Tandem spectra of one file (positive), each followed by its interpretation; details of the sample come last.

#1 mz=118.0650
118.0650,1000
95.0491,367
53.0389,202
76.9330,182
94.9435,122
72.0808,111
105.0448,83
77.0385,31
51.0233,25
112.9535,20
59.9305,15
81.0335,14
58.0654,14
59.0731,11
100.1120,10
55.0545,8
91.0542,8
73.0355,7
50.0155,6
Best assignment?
Composition C8H8N+; not identified further. Retention time: 13.7 min.

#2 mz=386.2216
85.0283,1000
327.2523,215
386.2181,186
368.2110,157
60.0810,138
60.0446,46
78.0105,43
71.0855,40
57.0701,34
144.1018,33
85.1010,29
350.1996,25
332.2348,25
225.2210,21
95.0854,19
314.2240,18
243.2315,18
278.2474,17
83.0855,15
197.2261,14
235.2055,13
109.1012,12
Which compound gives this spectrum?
Mass differences fit H2O to 368.2110. Small ions: 85.0283 C4H5O2+, 60.0810 C3H10N+. Commonly read as 85.0283 (the acylcarnitine marker), though other structures fit. Candidate ion formulas, none certain: C21H34NNaO2P+ 0.21. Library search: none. Retention time: 13.7 min.

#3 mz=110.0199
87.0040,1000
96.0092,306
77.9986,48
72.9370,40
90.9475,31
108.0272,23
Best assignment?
Likely magnesium adduct ion: MgC2H4N3O+. Retention time: 13.7 min.

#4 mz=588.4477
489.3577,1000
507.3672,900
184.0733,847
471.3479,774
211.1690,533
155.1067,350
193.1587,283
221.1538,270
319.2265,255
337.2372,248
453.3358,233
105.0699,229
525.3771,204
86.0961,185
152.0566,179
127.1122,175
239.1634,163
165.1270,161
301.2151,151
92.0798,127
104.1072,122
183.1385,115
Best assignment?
Small ions: 165.1270 C11H17O+, 155.1067 C9H15O2+, 127.1122 C8H15O+, 105.0699 C8H9+, 104.1072 C5H14NO+, 86.0961 C5H12N+. Formula: undetermined. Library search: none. Retention time: 13.8 min.

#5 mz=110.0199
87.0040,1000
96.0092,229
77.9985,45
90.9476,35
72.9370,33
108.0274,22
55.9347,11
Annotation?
Likely magnesium adduct ion: MgC2H4N3O+. Retention time: 13.8 min.

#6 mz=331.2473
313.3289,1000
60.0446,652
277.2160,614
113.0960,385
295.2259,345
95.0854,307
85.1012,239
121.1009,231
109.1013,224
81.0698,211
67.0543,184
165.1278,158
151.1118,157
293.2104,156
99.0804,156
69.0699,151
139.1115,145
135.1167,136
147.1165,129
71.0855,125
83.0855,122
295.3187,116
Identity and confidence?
Best ion formula, uncertain: C18H35O5+. Another ion of the same compound would help confirm this. Retention time: 13.9 min.
Fragment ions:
  295.2259 C18H31O3+ (2 H2O lost)
  277.2160 C18H29O2+ (3 H2O lost)
  165.1278 C11H17O+
  151.1118 C10H15O+
  147.1165 C11H15+
  139.1115 C9H15O+
  135.1167 C10H15+
  121.1009 C9H13+
  113.0960 C7H13O+
  109.1013 C8H13+
  99.0804 C6H11O+
  95.0854 C7H11+
  85.1012 C6H13+
  83.0855 C6H11+
  81.0698 C6H9+
  71.0855 C5H11+
  69.0699 C5H9+
  67.0543 C5H7+

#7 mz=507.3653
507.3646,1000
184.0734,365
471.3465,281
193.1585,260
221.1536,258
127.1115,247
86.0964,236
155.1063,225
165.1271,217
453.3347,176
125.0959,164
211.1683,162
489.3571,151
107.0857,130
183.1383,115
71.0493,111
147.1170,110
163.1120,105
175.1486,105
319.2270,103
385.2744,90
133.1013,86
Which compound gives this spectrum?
Mass differences fit 3 H2O to 453.3347. Small ions: 165.1271 C11H17O+, 163.1120 C11H15O+, 155.1063 C9H15O2+, 147.1170 C11H15+, 133.1013 C10H13+, 127.1115 C8H15O+, 125.0959 C8H13O+, 107.0857 C8H11+, 86.0964 C5H12N+, 71.0493 C4H7O+. Formula: undetermined. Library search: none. Retention time: 13.9 min.

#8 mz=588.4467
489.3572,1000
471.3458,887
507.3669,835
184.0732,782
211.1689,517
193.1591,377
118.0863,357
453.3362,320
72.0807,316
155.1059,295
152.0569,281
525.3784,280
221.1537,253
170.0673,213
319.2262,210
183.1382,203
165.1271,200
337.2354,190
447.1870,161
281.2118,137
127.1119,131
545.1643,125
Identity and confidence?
Candidate ion formulas, none certain: C32H62NO8+ 0.57. Under C32H62NO8+: assigned ions: 525.3784 C30H53O7+, 507.3669 C30H51O6+, 489.3572 C30H49O5+, 471.3458 C30H47O4+, 319.2262 C20H31O3+, 281.2118 C17H29O3+, 221.1537 C14H21O2+, 211.1689 C13H23O2+, 193.1591 C13H21O+, 183.1382 C11H19O2+, 165.1271 C11H17O+, 155.1059 C9H15O2+, 127.1119 C8H15O+. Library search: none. Retention time: 13.9 min.

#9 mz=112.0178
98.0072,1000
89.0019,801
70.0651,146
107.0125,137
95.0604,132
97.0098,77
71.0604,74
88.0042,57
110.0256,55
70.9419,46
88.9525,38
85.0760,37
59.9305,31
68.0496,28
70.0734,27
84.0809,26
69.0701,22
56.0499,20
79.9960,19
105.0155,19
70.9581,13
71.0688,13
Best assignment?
Formula: undetermined. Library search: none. Retention time: 14.0 min.

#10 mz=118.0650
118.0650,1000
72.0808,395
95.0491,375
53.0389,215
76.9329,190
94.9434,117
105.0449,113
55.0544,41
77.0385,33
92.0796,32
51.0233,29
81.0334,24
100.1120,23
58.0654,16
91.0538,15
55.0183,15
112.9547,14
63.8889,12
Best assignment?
Composition C8H8N+; not identified further. Retention time: 14.0 min.

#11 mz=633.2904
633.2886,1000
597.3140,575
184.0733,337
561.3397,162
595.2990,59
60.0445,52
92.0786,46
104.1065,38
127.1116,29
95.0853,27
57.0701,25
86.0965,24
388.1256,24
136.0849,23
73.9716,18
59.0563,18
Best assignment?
Mass differences fit HCl to 597.3140. Small ions: 127.1116 C8H15O+, 104.1065 C5H14NO+, 60.0445 C2H6NO+. Formula: undetermined. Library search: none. Retention time: 14.0 min.

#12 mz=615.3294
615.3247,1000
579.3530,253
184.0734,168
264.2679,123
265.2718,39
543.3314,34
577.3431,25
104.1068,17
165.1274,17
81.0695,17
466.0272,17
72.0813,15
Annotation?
Mass differences fit HCl to 579.3530. Small ions: 165.1274 C11H17O+, 104.1068 C5H14NO+, 81.0695 C6H9+, 72.0813 C4H10N+. Formula: undetermined. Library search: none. Retention time: 14.0 min.

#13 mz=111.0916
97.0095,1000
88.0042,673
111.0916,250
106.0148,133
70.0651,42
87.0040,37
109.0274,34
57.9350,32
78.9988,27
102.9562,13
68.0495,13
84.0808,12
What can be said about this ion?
Composition C6H11N2+; not identified further. A better scan would help confirm this. Much of the strong signal is not assigned to this ion. Retention time: 14.0 min.

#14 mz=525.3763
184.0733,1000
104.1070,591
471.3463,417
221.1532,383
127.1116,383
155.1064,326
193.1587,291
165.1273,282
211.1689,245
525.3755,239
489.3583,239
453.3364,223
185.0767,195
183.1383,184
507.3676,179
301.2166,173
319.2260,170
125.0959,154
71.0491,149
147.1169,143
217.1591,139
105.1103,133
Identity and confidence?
Mass differences fit 3 H2O to 471.3463. Small ions: 165.1273 C11H17O+, 155.1064 C9H15O2+, 147.1169 C11H15+, 127.1116 C8H15O+, 125.0959 C8H13O+, 104.1070 C5H14NO+, 71.0491 C4H7O+. Commonly read as 104.1070 (choline), though other structures fit. Formula: undetermined. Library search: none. Retention time: 14.1 min.

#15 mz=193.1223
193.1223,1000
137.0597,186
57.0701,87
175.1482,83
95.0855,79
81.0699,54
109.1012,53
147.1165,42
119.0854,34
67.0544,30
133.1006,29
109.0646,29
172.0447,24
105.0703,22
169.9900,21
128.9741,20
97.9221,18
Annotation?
Likely formula C12H16O2 ([M+H]+, ion C12H17O2+). Retention time: 14.1 min.
Fragment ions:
  193.1223 C12H17O2+ precursor
  147.1165 C11H15+ (CH2O2 lost)
  137.0597 C8H9O2+ (C4H8 lost)
  133.1006 C10H13+ (C2H4O2 lost)
  119.0854 C9H11+ (C3H6O2 lost)
  109.1012 C8H13+ (C4H4O2 lost)
  109.0646 C7H9O+ (C5H8O lost)
  105.0703 C8H9+ (C4H8O2 lost)
  95.0855 C7H11+ (C5H6O2 lost)
  81.0699 C6H9+
  67.0544 C5H7+
  57.0701 C4H9+

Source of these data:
Source: Homo sapiens
Material: vaginal fluid
Method: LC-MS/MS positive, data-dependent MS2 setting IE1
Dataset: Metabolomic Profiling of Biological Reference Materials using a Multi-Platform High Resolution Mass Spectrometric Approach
